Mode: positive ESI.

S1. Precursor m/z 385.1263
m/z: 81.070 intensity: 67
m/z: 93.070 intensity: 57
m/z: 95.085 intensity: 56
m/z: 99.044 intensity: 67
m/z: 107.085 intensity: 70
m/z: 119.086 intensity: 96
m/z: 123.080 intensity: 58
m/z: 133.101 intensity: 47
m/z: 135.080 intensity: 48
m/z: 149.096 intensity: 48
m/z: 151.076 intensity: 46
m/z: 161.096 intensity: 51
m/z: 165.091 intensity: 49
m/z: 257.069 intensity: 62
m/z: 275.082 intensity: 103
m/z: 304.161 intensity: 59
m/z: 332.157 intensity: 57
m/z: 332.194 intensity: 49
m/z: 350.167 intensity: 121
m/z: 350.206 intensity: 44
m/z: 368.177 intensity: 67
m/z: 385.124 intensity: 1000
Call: Ion C16H26KO8+, likely [M+K]+ of C16H26O8; structure open. This ion alone may not settle the call. Retention 6.7 min.
Assigned peaks: 385.124 C16H26KO8+ precursor; 165.091 C10H13O2+; 161.096 C11H13O+; 151.076 C9H11O2+; 149.096 C10H13O+; 135.080 C9H11O+; 133.101 C10H13+; 123.080 C8H11O+; 119.086 C9H11+; 107.085 C8H11+; 99.044 C5H7O2+; 95.085 C7H11+; 93.070 C7H9+; 81.070 C6H9+

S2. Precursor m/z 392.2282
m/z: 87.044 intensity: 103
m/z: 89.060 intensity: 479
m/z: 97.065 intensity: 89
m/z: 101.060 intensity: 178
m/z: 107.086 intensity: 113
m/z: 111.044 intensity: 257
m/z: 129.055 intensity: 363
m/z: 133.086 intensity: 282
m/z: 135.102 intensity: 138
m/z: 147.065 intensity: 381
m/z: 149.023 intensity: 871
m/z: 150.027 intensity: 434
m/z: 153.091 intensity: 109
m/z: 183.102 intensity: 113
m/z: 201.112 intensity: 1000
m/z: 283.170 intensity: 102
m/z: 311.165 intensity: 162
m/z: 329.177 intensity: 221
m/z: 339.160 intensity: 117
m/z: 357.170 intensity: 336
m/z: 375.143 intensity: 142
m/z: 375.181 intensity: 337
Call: Ion C18H34NO8+, likely [M+NH4]+ of C18H30O8; structure open. Retention 6.6 min.
Assigned peaks: 201.112 C10H17O4+; 183.102 C10H15O3+; 153.091 C9H13O2+; 149.023 C8H5O3+; 147.065 C6H11O4+; 135.102 C6H15O3+; 133.086 C6H13O3+; 129.055 C6H9O3+; 111.044 C6H7O2+; 107.086 C8H11+; 101.060 C5H9O2+; 97.065 C6H9O+; 89.060 C4H9O2+; 87.044 C4H7O2+

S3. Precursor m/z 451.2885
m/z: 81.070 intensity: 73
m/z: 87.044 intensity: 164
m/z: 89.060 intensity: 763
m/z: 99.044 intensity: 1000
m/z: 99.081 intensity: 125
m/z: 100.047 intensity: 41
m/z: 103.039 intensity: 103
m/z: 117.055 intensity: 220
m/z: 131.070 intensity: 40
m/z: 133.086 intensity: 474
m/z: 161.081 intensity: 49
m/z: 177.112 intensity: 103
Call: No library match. Formula: undetermined. By mass alone: 133.086 C6H13O3+, 117.055 C5H9O3+, 103.039 C4H7O3+, 99.081 C6H11O+, 99.044 C5H7O2+, 89.060 C4H9O2+, 87.044 C4H7O2+, 81.070 C6H9+. Retention 6.3 min.

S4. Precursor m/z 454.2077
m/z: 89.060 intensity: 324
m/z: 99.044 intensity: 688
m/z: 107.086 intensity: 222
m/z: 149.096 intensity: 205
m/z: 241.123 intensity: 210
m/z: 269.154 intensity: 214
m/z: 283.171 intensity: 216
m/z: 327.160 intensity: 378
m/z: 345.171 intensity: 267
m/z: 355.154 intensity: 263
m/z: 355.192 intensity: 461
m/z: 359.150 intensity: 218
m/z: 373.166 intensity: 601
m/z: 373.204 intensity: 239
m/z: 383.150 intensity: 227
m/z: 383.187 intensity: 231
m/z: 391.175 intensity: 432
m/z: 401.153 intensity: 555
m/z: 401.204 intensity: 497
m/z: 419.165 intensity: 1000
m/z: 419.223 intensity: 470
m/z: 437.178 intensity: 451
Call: Ion formula C22H32NO9+; adduct and structure open. Retention 6.3 min.
Assigned peaks: 401.204 C19H31NO8+•; 391.175 C21H27O7+ (CH5NO2 lost); 383.150 C22H23O6+ (H9NO3 lost); 373.166 C21H25O6+ (CH7NO3 lost); 359.150 C20H23O6+ (C2H9NO3 lost); 355.154 C21H23O5+ (CH9NO4 lost); 327.160 C20H23O4+; 269.154 C18H21O2+; 241.123 C16H17O2+; 149.096 C10H13O+; 107.086 C8H11+; 99.044 C5H7O2+; 89.060 C4H9O2+

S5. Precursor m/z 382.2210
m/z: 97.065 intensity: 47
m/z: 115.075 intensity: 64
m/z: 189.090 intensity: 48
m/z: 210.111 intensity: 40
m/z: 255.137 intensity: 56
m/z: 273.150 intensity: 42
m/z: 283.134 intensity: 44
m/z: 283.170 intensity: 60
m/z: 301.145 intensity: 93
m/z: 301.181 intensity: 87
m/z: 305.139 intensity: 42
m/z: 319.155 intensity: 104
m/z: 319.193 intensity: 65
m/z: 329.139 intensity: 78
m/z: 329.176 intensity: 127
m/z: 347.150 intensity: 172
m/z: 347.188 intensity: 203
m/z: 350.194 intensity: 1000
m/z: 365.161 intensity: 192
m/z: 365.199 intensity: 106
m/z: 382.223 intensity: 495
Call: Tentative composition C20H32NO6+. A better scan would help confirm this. Retention 6.7 min.

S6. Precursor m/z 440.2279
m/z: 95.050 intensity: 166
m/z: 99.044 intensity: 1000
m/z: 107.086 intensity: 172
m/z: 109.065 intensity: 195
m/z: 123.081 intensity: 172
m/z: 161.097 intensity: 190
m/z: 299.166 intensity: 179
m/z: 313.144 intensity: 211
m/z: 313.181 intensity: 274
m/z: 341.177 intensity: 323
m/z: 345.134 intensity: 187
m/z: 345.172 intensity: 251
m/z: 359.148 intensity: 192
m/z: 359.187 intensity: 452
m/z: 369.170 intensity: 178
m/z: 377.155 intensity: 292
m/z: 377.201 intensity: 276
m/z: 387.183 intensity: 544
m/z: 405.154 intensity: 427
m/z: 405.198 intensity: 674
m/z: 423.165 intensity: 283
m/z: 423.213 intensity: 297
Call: Ion formula C22H34NO8+; adduct and structure open. A better scan would help confirm this. Retention 6.5 min.

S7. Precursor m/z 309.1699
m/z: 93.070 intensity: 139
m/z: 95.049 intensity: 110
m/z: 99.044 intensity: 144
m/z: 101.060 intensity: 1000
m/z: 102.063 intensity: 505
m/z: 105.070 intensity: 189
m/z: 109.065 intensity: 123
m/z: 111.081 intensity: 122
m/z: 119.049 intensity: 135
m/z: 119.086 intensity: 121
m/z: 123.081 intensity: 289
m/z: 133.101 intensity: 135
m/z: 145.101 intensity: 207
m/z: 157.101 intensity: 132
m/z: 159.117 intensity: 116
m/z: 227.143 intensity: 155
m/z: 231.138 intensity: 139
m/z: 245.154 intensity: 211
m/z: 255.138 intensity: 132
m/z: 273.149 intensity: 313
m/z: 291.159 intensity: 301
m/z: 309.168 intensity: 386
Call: Ion C17H25O5+, likely [M+H]+ of C17H24O5; structure open. Retention 6.5 min.
Assigned peaks: 309.168 C17H25O5+ precursor; 291.159 C17H23O4+ (H2O lost); 273.149 C17H21O3+ (2 H2O lost); 255.138 C17H19O2+ (3 H2O lost); 245.154 C16H21O2+ (CH2O2 + H2O lost); 231.138 C15H19O2+ (C2H6O3 lost); 227.143 C16H19O+ (CH6O4 lost); 159.117 C12H15+; 157.101 C12H13+; 145.101 C11H13+; 133.101 C10H13+; 123.081 C8H11O+; 119.086 C9H11+; 119.049 C8H7O+; 111.081 C7H11O+; 109.065 C7H9O+; 105.070 C8H9+; 101.060 C5H9O2+; 99.044 C5H7O2+; 95.049 C6H7O+; 93.070 C7H9+

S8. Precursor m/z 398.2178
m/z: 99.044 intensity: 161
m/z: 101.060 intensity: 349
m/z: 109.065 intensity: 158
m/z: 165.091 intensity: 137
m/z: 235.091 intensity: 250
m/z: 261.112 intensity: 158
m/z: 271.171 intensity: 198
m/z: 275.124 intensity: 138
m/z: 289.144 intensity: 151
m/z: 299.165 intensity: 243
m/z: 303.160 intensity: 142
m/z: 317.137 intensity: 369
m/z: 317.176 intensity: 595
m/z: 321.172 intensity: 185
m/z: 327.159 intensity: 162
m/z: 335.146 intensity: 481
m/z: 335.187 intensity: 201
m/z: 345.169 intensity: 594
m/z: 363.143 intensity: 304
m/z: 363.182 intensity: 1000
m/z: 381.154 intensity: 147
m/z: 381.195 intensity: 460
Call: Ion C20H32NO7+, likely [M+NH4]+ of C20H28O7; structure open. Retention 6.7 min.

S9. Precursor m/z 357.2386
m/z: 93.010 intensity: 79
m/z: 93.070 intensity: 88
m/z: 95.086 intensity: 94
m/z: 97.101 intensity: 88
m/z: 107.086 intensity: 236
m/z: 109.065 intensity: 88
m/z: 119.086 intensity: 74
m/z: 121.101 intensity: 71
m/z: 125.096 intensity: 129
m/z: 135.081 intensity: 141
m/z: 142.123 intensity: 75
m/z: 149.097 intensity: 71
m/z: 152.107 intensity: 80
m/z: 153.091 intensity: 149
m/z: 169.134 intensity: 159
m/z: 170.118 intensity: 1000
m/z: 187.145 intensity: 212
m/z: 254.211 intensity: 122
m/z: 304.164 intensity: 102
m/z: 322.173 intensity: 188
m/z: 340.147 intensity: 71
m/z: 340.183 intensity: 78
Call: Ion C18H33N2O5+, likely [M+H]+ of C18H32N2O5; structure open. Retention 6.5 min.
Assigned peaks: 254.211 C15H28NO2+; 187.145 C9H19N2O2+; 170.118 C9H16NO2+; 169.134 C9H17N2O+; 153.091 C9H13O2+; 152.107 C9H14NO+; 149.097 C10H13O+; 142.123 C8H16NO+; 135.081 C9H11O+; 125.096 C8H13O+; 121.101 C9H13+; 119.086 C9H11+; 109.065 C7H9O+; 107.086 C8H11+; 97.101 C7H13+; 95.086 C7H11+; 93.070 C7H9+
Structure candidates for C18H32N2O5 [M+H]+, most likely first: NC(=O)CCCCCCCC(=O)NC(=O)CCCCCCCC(=O)O (in silico): 19%; something else: 81%

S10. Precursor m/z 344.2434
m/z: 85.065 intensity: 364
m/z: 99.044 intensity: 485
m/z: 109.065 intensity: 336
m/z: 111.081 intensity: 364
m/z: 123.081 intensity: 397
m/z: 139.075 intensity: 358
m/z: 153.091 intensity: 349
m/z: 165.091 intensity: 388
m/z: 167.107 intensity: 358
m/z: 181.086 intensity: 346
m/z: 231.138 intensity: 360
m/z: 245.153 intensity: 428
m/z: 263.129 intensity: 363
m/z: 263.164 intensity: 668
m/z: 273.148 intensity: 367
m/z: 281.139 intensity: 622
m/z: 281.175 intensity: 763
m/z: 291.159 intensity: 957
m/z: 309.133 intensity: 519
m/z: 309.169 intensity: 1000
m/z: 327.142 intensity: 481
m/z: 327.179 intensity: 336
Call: Ion C18H34NO5+, likely [M+NH4]+ of C18H30O5; structure open. A better scan would help confirm this. Retention 6.4 min.
Assigned peaks: 281.175 C16H25O4+ (C2H9NO lost); 263.164 C16H23O3+ (C2H11NO2 lost); 245.153 C16H21O2+ (C2H13NO3 lost); 231.138 C15H19O2+; 181.086 C10H13O3+; 167.107 C10H15O2+; 165.091 C10H13O2+; 153.091 C9H13O2+; 139.075 C8H11O2+; 123.081 C8H11O+; 111.081 C7H11O+; 109.065 C7H9O+; 99.044 C5H7O2+; 85.065 C5H9O+

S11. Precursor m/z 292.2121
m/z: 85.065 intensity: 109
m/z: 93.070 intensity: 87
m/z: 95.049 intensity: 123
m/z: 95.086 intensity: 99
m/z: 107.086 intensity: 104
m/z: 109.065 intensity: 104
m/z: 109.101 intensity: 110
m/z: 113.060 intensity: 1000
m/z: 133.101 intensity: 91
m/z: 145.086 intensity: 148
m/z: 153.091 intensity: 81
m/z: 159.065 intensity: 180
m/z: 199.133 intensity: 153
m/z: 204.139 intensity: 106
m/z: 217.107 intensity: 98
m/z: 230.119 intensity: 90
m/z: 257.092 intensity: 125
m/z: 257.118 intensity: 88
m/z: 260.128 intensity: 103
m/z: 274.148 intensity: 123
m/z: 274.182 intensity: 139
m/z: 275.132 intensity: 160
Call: Tentative composition C14H30NO5+. A better scan would help confirm this. Retention 6.3 min.
Assigned peaks: 204.139 C13H18NO+ (CH12O4 lost); 199.133 C11H19O3+ (C3H11NO2 lost); 159.065 C7H11O4+; 153.091 C9H13O2+; 145.086 C7H13O3+; 133.101 C10H13+; 113.060 C6H9O2+; 109.101 C8H13+; 109.065 C7H9O+; 107.086 C8H11+; 95.086 C7H11+; 95.049 C6H7O+; 93.070 C7H9+; 85.065 C5H9O+

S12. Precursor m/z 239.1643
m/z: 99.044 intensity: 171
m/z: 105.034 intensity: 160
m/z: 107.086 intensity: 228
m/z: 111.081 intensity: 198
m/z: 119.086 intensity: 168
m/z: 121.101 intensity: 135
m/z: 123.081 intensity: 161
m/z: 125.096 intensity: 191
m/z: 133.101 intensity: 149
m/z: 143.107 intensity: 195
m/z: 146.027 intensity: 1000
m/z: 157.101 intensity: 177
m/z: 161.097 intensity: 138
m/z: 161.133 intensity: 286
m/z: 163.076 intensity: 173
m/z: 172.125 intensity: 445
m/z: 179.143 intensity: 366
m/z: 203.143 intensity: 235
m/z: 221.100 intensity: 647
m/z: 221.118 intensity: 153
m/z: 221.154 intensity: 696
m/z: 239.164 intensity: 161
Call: Ion C14H23O3+, likely [M+H]+ of C14H22O3; structure open. Retention 6.6 min.
Assigned peaks: 239.164 C14H23O3+ precursor; 221.154 C14H21O2+ (H2O lost); 203.143 C14H19O+ (2 H2O lost); 179.143 C12H19O+ (C2H4O2 lost); 172.125 C13H16+•; 161.133 C12H17+ (C2H6O3 lost); 161.097 C11H13O+ (C3H10O2 lost); 157.101 C12H13+ (C2H10O3 lost); 143.107 C8H15O2+ (C6H8O lost); 133.101 C10H13+; 125.096 C8H13O+; 123.081 C8H11O+; 121.101 C9H13+; 119.086 C9H11+; 111.081 C7H11O+; 107.086 C8H11+; 105.034 C7H5O+; 99.044 C5H7O2+

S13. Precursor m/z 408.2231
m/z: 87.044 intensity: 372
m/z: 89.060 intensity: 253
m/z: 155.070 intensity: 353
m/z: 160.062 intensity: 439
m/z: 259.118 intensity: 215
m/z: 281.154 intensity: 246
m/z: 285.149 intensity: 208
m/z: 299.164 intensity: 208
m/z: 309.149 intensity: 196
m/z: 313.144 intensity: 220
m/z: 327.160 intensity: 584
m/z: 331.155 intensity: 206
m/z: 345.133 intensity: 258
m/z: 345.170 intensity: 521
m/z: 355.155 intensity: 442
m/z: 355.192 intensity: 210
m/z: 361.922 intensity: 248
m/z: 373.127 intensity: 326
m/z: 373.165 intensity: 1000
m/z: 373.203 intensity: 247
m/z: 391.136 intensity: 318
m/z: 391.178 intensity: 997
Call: Ion formula C18H34NO9+; adduct and structure open. A better scan would help confirm this. Some main peaks are unassigned, so the spectrum may be mixed. Retention 6.3 min.

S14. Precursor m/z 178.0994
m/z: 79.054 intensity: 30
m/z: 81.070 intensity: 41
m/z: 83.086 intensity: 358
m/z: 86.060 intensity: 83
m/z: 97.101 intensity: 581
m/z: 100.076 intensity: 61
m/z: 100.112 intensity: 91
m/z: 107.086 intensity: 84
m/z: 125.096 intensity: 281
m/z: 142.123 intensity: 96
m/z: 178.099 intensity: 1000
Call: [M+H]+ of C8H16ClNO; best candidate, uncertain: 8-chlorooctanamide, NC(=O)CCCCCCCCl. Likely class: Fatty Acyls. Retention 6.7 min.
Assigned peaks: 178.099 C8H17ClNO+ precursor; 142.123 C8H16NO+ (HCl lost); 100.112 C6H14N+ (C2H3ClO lost); 100.076 C5H10NO+ (C3H7Cl lost); 97.101 C7H13+ (CH4ClNO lost); 86.060 C4H8NO+ (C4H9Cl lost); 83.086 C6H11+ (C2H6ClNO lost); 81.070 C6H9+ (C2H8ClNO lost); 79.054 C6H7+ (C2H10ClNO lost)
Structure candidates for C8H16ClNO [M+H]+, most likely first: 8-chlorooctanamide, NC(=O)CCCCCCCCl: 64%; something else: 36%

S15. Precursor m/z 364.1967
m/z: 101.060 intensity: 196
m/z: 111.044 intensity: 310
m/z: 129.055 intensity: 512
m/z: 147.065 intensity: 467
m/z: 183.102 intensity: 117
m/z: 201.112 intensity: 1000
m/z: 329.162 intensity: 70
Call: Tentatively 6-[4-(5-carboxypentanoyloxy)butoxy]-6-oxohexanoic acid, O=C(O)CCCCC(=O)OCCCCOC(=O)CCCCC(=O)O or a related isomer (C16H26O8, [M+NH4]+). Retention 6.7 min.
Assigned peaks: 201.112 C10H17O4+; 183.102 C10H15O3+; 147.065 C6H11O4+; 129.055 C6H9O3+; 111.044 C6H7O2+; 101.060 C5H9O2+
Structure candidates for C16H26O8 [M+NH4]+, most likely first: 6-[4-(5-carboxypentanoyloxy)butoxy]-6-oxohexanoic acid, O=C(O)CCCCC(=O)OCCCCOC(=O)CCCCC(=O)O: 41%; 6-[3-(5-carboxypentanoyloxy)butoxy]-6-oxohexanoic acid, CC(CCOC(=O)CCCCC(=O)O)OC(=O)CCCCC(=O)O: 15%; something else: 44%

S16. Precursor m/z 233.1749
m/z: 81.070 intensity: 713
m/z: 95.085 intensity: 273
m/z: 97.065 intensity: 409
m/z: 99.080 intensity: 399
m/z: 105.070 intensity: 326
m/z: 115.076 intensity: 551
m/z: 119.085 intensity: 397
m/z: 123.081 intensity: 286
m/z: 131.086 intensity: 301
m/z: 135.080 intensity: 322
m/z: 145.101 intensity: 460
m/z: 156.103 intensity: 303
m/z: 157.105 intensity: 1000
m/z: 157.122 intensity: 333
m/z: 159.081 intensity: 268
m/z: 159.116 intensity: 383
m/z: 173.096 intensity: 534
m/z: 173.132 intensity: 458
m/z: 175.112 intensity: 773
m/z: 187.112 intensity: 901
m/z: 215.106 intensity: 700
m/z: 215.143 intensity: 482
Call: Ion formula C12H25O4+; adduct and structure open. A better scan would help confirm this. Retention 6.4 min.

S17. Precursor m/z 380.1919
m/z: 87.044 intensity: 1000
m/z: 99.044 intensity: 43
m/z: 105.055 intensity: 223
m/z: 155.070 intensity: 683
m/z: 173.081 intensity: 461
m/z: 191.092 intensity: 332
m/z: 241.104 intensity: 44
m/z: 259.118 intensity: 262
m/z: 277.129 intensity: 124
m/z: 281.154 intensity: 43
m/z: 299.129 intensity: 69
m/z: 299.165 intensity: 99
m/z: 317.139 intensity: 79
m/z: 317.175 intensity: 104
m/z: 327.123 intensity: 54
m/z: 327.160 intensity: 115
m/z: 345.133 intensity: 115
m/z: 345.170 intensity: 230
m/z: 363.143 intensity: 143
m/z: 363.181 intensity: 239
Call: [M+NH4]+ of C16H26O9; best candidate, uncertain: CC(O)CC(=O)OC(C)CC(=O)OC(C)CC(=O)OC(C)CC(=O)O. Likely class: Carboxylic acids and derivatives. Retention 6.3 min.
Assigned peaks: 277.129 C12H21O7+; 259.118 C12H19O6+; 191.092 C8H15O5+; 173.081 C8H13O4+; 155.070 C8H11O3+; 105.055 C4H9O3+; 99.044 C5H7O2+; 87.044 C4H7O2+
Structure candidates for C16H26O9 [M+NH4]+, most likely first: CC(O)CC(=O)OC(C)CC(=O)OC(C)CC(=O)OC(C)CC(=O)O: 69%; something else: 31%

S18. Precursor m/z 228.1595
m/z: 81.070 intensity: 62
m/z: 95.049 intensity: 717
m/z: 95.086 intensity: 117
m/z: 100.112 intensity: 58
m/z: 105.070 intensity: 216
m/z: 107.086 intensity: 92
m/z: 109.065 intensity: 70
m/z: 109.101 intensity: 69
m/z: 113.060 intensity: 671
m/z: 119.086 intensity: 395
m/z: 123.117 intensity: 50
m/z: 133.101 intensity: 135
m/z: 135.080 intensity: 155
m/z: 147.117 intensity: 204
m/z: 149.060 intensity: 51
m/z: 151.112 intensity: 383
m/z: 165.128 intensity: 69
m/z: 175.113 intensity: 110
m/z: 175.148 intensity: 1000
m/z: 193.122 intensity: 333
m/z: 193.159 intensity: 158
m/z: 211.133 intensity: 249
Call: Ion C12H22NO3+, likely [M+NH4]+ of C12H18O3; structure open. Retention 6.5 min.
Assigned peaks: 211.133 C12H19O3+ (NH3 lost); 193.122 C12H17O2+ (H2O + NH3 lost); 165.128 C11H17O+ (CH5NO2 lost); 151.112 C10H15O+ (C2H7NO2 lost); 147.117 C11H15+ (CH7NO3 lost); 135.080 C9H11O+ (C3H11NO2 lost); 133.101 C10H13+ (C2H9NO3 lost); 123.117 C9H15+; 119.086 C9H11+; 113.060 C6H9O2+; 109.101 C8H13+; 109.065 C7H9O+; 107.086 C8H11+; 105.070 C8H9+; 95.086 C7H11+; 95.049 C6H7O+; 81.070 C6H9+

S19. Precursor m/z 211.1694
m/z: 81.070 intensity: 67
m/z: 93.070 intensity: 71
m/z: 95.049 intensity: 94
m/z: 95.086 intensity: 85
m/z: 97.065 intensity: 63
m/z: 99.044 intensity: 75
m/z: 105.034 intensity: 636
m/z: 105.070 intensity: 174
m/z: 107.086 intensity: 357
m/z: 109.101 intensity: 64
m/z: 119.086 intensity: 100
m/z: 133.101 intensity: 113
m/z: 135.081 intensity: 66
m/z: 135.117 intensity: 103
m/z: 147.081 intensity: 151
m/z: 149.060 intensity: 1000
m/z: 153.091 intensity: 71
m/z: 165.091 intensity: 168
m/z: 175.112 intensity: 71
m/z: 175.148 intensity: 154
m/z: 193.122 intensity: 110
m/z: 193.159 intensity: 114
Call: Ion C13H23O2+, likely [M+H]+ of C13H22O2; structure open. Retention 6.3 min.

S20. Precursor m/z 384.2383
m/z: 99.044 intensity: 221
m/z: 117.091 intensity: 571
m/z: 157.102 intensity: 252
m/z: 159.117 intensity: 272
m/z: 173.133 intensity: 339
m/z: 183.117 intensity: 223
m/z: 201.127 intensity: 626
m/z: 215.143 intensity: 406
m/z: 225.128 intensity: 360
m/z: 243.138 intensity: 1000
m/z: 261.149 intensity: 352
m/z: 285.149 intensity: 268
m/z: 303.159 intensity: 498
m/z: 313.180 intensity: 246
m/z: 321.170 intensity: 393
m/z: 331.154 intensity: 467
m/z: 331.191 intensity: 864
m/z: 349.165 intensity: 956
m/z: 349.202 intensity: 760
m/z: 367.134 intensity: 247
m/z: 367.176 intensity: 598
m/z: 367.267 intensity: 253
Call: Ion C20H34NO6+, likely [M+NH4]+ of C20H30O6; structure open. Retention 6.6 min.
Assigned peaks: 349.202 C20H29O5+ (H2O + NH3 lost); 331.191 C20H27O4+ (2 H2O + NH3 lost); 321.170 C18H25O5+ (C2H9NO lost); 313.180 C20H25O3+ (H9NO3 lost); 303.159 C18H23O4+ (C2H11NO2 lost); 285.149 C18H21O3+ (C2H13NO3 lost); 201.127 C14H17O+; 183.117 C14H15+; 173.133 C13H17+; 159.117 C12H15+; 157.102 C12H13+; 117.091 C6H13O2+; 99.044 C5H7O2+

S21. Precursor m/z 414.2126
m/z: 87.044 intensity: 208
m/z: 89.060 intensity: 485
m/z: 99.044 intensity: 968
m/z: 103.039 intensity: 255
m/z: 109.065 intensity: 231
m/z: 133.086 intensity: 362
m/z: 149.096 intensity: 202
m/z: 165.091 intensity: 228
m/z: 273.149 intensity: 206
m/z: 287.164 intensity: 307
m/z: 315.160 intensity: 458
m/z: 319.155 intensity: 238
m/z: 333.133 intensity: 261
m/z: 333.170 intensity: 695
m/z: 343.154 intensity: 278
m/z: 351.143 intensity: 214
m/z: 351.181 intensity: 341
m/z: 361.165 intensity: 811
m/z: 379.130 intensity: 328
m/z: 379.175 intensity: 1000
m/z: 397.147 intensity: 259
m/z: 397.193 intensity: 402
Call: Ion C20H32NO8+, likely [M+NH4]+ of C20H28O8; structure open. A better scan would help confirm this. Retention 6.3 min.
Assigned peaks: 379.175 C20H27O7+ (H2O + NH3 lost); 361.165 C20H25O6+ (2 H2O + NH3 lost); 351.181 C19H27O6+ (CH5NO2 lost); 351.143 C18H23O7+ (C2H9NO lost); 343.154 C20H23O5+ (H9NO3 lost); 333.170 C19H25O5+ (CH7NO3 lost); 333.133 C18H21O6+ (C2H11NO2 lost); 319.155 C18H23O5+ (C2H9NO3 lost); 315.160 C19H23O4+ (CH9NO4 lost); 287.164 C18H23O3+; 273.149 C17H21O3+; 165.091 C10H13O2+; 149.096 C10H13O+; 133.086 C6H13O3+; 109.065 C7H9O+; 103.039 C4H7O3+; 99.044 C5H7O2+; 89.060 C4H9O2+; 87.044 C4H7O2+

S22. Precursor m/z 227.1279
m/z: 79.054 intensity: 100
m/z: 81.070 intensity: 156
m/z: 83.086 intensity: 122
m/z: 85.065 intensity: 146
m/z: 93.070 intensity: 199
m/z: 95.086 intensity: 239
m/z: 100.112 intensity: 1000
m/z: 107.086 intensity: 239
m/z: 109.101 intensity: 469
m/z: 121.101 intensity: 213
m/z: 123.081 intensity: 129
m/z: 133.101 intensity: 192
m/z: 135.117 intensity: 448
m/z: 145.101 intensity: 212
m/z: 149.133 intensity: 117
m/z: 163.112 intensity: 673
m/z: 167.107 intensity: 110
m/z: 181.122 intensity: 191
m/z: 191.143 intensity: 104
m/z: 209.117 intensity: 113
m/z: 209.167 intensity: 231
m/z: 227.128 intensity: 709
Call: Ion C12H19O4+, likely [M+H]+ of C12H18O4; structure open. Retention 6.7 min.
Assigned peaks: 227.128 C12H19O4+ precursor; 209.117 C12H17O3+ (H2O lost); 181.122 C11H17O2+ (CH2O2 lost); 167.107 C10H15O2+ (C2H4O2 lost); 163.112 C11H15O+ (CH2O2 + H2O lost); 149.133 C11H17+ (CH2O4 lost); 145.101 C11H13+ (CH6O4 lost); 135.117 C10H15+ (C2H4O4 lost); 133.101 C10H13+ (C2H6O4 lost); 123.081 C8H11O+; 121.101 C9H13+; 109.101 C8H13+; 107.086 C8H11+; 95.086 C7H11+; 93.070 C7H9+; 85.065 C5H9O+; 83.086 C6H11+; 81.070 C6H9+; 79.054 C6H7+

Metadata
Source given for the study: environmental samples
Mass spectrometer: Q Exactive
Study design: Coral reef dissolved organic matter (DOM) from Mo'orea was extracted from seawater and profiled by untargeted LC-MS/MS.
Material: seawater DOM (PPL extract)
Method: Q Exactive LC-MS/MS, PPL extract
Setting: coral reef, Mo'orea
Title: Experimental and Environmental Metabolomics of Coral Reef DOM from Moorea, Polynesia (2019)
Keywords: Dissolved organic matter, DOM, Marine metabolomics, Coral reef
